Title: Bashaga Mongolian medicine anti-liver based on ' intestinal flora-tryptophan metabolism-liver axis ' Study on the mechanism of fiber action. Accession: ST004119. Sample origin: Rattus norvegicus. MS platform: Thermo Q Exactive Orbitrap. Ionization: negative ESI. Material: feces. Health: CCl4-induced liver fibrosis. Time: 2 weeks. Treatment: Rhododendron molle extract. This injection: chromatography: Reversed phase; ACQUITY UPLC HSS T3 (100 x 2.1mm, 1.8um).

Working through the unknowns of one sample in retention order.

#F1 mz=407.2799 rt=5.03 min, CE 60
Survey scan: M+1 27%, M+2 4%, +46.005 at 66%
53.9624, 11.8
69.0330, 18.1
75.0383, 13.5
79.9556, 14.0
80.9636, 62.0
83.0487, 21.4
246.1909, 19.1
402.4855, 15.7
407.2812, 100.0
Ion formula probably C24H39O5-. This scan alone may not settle the call. Some main peaks are unassigned, so the spectrum may be mixed.

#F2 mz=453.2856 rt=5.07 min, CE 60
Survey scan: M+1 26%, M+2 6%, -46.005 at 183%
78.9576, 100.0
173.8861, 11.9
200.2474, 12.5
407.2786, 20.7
Ion formula probably C25H41O7-. Some main peaks are unassigned, so the spectrum may be mixed.

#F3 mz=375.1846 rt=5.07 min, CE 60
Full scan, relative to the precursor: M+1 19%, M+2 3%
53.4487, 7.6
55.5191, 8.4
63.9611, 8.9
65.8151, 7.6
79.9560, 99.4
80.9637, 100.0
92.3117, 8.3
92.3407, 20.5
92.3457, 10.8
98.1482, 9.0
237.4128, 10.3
Ion formula probably C18H31O6S-. This scan alone may not settle the call. Some main peaks are unassigned, so the spectrum may be mixed.

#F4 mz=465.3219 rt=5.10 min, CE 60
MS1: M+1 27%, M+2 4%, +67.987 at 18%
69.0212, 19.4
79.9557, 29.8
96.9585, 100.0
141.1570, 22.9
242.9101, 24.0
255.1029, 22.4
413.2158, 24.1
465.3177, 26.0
Ion formula probably C27H45O6-. This scan alone may not settle the call. Some main peaks are unassigned, so the spectrum may be mixed.

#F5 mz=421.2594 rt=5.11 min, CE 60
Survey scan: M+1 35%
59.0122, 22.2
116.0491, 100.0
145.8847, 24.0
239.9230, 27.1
Ion formula probably C24H37O6-. This scan alone may not settle the call. Confidence 0.72.

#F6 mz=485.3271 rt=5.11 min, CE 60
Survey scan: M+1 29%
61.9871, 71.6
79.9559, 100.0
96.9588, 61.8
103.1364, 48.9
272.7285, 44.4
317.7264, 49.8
Ion formula probably C30H45O5-. Another ion of the same compound would help confirm this. Some main peaks are unassigned, so the spectrum may be mixed.

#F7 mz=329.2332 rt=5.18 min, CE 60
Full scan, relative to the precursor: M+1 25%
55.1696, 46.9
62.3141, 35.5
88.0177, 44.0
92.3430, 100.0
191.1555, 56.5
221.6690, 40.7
Ion formula probably C18H33O5-. This scan alone may not settle the call. Some main peaks are unassigned, so the spectrum may be mixed.

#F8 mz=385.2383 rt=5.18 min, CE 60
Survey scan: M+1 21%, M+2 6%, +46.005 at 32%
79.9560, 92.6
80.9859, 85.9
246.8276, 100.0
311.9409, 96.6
Ion formula probably C24H33O4-. This scan alone may not settle the call. Some main peaks are unassigned, so the spectrum may be mixed.
